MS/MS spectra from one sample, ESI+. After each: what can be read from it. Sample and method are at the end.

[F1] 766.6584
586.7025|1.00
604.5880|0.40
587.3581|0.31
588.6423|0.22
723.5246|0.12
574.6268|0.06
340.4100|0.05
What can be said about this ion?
The ion is C46H88NO7+. This scan alone may not settle the call. Some main peaks are unassigned, so the spectrum may be mixed. RT = 23.7 min

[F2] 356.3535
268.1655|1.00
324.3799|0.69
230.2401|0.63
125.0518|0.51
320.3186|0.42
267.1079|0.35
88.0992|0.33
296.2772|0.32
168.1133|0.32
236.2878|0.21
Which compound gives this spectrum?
Best ion formula, uncertain: C22H46NO2+. Some main peaks are unassigned, so the spectrum may be mixed. RT = 23.7 min

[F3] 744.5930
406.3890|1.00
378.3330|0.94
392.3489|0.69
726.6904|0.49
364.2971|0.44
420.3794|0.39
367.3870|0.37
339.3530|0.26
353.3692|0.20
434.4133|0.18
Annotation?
Best ion formula, uncertain: C42H83NO7P+. This scan alone may not settle the call. RT = 23.7 min

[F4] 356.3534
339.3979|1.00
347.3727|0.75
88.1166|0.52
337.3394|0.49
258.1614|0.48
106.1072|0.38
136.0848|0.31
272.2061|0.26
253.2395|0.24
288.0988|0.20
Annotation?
Best ion formula, uncertain: C22H46NO2+. Some main peaks are unassigned, so the spectrum may be mixed. RT = 23.8 min

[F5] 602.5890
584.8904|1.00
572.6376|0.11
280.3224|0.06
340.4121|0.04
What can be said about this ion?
The ion is C40H76NO2+. This scan alone may not settle the call. Some main peaks are unassigned, so the spectrum may be mixed. RT = 23.8 min

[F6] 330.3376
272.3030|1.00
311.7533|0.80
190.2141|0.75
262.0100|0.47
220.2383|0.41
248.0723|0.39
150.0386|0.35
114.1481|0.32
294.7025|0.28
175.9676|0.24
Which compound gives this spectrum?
Best ion formula, uncertain: C20H44NO2+. Some main peaks are unassigned, so the spectrum may be mixed. RT = 23.9 min

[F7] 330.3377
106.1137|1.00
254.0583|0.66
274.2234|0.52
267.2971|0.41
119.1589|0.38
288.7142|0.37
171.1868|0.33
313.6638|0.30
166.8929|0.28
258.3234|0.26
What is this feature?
Best ion formula, uncertain: C20H44NO2+. Some main peaks are unassigned, so the spectrum may be mixed. RT = 24.1 min

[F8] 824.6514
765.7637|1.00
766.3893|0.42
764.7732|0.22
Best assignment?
The ion is C46H92NNaO7P+. Another ion of the same compound would help confirm this. Some main peaks are unassigned, so the spectrum may be mixed. RT = 24.1 min

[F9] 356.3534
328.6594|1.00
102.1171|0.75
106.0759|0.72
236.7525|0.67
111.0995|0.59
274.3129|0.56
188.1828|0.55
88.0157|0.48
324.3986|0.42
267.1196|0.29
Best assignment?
Best ion formula, uncertain: C22H46NO2+. Some main peaks are unassigned, so the spectrum may be mixed. RT = 24.1 min

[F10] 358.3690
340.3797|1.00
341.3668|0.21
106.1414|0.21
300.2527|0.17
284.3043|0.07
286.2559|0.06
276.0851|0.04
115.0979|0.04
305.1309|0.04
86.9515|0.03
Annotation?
Best ion formula, uncertain: C22H48NO2+. RT = 24.2 min

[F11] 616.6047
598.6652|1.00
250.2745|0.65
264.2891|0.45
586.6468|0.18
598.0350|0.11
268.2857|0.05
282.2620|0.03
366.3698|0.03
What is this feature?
The ion is C41H78NO2+. This scan alone may not settle the call. Some main peaks are unassigned, so the spectrum may be mixed. RT = 24.2 min

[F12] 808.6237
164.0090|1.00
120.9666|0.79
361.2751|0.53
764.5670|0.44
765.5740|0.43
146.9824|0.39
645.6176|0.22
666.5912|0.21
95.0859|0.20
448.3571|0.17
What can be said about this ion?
Best ion formula, uncertain: C47H87NO7P+. RT = 24.2 min

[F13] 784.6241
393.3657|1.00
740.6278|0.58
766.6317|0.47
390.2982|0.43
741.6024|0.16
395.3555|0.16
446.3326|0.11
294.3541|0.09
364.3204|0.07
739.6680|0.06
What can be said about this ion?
Best ion formula, uncertain: C45H87NO7P+. This scan alone may not settle the call. RT = 24.2 min

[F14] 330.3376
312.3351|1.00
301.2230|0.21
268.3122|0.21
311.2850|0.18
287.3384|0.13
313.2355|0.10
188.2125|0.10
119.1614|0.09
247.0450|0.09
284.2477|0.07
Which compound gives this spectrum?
Best ion formula, uncertain: C20H44NO2+. Some main peaks are unassigned, so the spectrum may be mixed. RT = 24.3 min

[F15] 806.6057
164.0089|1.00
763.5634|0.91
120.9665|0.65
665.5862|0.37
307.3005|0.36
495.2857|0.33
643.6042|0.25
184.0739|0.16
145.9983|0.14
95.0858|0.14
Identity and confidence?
Best ion formula, uncertain: C45H86NNaO7P+. Class: Glycerophospholipids. Estimated probability 0.65. RT = 24.3 min.
Assigned peaks: m/z 95.0858 C7H11+; m/z 145.9983 C2H6NNaO3P+; m/z 164.0089 C2H8NNaO4P+; m/z 307.3005 C21H39O+; m/z 495.2857 C25H45NaO6P+; m/z 665.5862 C43H78NaO3+; m/z 763.5634 C43H81NaO7P+ loss of C2H5N

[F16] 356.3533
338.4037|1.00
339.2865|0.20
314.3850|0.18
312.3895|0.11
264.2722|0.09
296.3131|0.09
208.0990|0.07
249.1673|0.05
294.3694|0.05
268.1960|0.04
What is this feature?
Best ion formula, uncertain: C22H46NO2+. Some main peaks are unassigned, so the spectrum may be mixed. RT = 24.3 min

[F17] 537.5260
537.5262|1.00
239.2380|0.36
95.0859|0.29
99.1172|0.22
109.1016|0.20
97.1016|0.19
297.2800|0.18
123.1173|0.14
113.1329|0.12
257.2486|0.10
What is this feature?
Ranked ion formulas (unconfirmed): C35H69O3+ (score 0.86, explains 93%). Top candidate: [M+H]+ of C35H68O3. Assuming C35H69O3+: peaks explained: 297.2800 C19H37O2+, 257.2486 C16H33O2+, 239.2380 C16H31O+, 123.1173 C9H15+, 113.1329 C8H17+, 109.1016 C8H13+, 99.1172 C7H15+, 97.1016 C7H13+, 95.0859 C7H11+. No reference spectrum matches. RT = 24.3 min

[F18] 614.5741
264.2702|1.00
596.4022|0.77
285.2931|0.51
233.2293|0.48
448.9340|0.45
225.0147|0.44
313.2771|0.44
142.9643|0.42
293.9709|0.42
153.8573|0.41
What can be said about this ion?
Best ion formula, uncertain: C37H76NO5+. RT = 24.4 min

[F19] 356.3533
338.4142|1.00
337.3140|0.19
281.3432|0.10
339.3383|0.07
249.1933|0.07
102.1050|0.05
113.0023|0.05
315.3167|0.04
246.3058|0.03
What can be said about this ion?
The ion is C22H46NO2+. Some main peaks are unassigned, so the spectrum may be mixed. RT = 24.5 min

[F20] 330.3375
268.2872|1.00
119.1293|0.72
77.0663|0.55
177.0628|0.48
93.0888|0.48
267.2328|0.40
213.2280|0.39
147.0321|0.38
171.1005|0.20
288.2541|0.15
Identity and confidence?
Best ion formula, uncertain: C20H44NO2+. Some main peaks are unassigned, so the spectrum may be mixed. RT = 24.5 min

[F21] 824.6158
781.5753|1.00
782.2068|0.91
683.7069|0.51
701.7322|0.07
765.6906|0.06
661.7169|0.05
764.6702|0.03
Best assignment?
The ion is C45H88NNaO8P+. This scan alone may not settle the call. Some main peaks are unassigned, so the spectrum may be mixed. RT = 24.5 min

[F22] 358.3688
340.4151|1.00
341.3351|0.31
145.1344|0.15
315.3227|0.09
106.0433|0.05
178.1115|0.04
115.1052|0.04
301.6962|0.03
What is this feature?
Best ion formula, uncertain: C22H48NO2+. Some main peaks are unassigned, so the spectrum may be mixed. RT = 24.5 min

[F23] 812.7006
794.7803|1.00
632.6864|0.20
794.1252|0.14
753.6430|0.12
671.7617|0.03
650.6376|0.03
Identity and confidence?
The ion is C48H94NO8+. This scan alone may not settle the call. Some main peaks are unassigned, so the spectrum may be mixed. RT = 24.5 min

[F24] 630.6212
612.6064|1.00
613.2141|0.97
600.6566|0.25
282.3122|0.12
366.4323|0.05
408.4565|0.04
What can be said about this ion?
Reads as inorganic or metal-containing ion. Estimated probability 0.80. RT = 24.6 min

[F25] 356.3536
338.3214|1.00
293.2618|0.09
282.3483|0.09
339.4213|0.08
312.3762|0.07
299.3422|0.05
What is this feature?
The ion is C22H46NO2+. Some main peaks are unassigned, so the spectrum may be mixed. RT = 24.6 min

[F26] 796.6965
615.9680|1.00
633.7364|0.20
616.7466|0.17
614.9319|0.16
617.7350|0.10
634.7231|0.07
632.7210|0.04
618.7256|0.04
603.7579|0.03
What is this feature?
Best ion formula, uncertain: C48H92NO7+. The selected precursor is its M+2 isotope peak. RT = 24.6 min

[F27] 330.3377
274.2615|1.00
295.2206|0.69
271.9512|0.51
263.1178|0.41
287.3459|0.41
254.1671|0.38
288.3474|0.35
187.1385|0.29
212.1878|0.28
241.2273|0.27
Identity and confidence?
Best ion formula, uncertain: C20H44NO2+. Some main peaks are unassigned, so the spectrum may be mixed. RT = 24.7 min

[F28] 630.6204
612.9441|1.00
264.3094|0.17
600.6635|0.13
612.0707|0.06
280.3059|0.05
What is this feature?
Reads as inorganic or metal-containing ion. Estimated probability 0.80. RT = 24.7 min

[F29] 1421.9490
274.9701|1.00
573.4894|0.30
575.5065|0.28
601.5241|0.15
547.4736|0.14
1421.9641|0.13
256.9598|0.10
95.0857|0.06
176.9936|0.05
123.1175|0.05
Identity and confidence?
Tentatively the lipid CL 68:5 (C77H140O17P2, [M+Na]+). Another ion of the same compound would help confirm this. Estimated probability 0.54. RT = 24.8 min.
Assigned peaks: m/z 95.0857 C7H11+; m/z 123.1175 C9H15+; m/z 176.9936 C3H7NaO5P+; m/z 256.9598 C3H8NaO8P2+; m/z 274.9701 C3H10NaO9P2+; m/z 1421.9641 precursor

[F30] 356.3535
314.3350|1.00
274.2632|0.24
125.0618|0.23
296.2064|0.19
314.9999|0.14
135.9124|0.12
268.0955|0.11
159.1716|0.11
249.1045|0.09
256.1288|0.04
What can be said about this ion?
Best ion formula, uncertain: C22H46NO2+. Some main peaks are unassigned, so the spectrum may be mixed. RT = 25.0 min

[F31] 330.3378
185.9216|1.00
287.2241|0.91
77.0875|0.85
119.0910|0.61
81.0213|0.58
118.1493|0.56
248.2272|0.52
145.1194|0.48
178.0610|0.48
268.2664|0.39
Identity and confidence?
Best ion formula, uncertain: C20H44NO2+. Some main peaks are unassigned, so the spectrum may be mixed. RT = 25.0 min

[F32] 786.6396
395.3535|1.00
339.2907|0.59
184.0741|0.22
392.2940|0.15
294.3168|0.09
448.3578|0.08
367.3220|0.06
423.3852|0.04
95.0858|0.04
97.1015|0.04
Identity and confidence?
Tentatively the lipid PE O-40:2 (C45H88NO7P, [M+H]+). Estimated probability 0.62. RT = 25.0 min.
Assigned peaks: m/z 95.0858 C7H11+; m/z 97.1015 C7H13+; m/z 184.0741 C5H15NO4P+; m/z 294.3168 C20H40N+; m/z 339.2907 C21H39O3+; m/z 367.3220 C23H43O3+; m/z 392.2940 C20H43NO4P+; m/z 395.3535 C25H47O3+; m/z 423.3852 C27H51O3+; m/z 448.3578 C24H51NO4P+

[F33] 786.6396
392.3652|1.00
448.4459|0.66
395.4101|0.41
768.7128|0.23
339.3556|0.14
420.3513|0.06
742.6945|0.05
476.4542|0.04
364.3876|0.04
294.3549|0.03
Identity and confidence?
The ion is C45H89NO7P+. This scan alone may not settle the call. RT = 25.0 min

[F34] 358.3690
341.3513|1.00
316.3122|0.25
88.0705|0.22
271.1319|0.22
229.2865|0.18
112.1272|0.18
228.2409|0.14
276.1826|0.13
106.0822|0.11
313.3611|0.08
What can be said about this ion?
Best ion formula, uncertain: C22H48NO2+. Some main peaks are unassigned, so the spectrum may be mixed. RT = 25.0 min

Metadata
Sample origin: Homo sapiens
MS platform: LTQ Orbitrap Velos
This injection: material: cells; treatment: viral protein orf6 plasmid; time: 48 h; strain: HEK293T
Title: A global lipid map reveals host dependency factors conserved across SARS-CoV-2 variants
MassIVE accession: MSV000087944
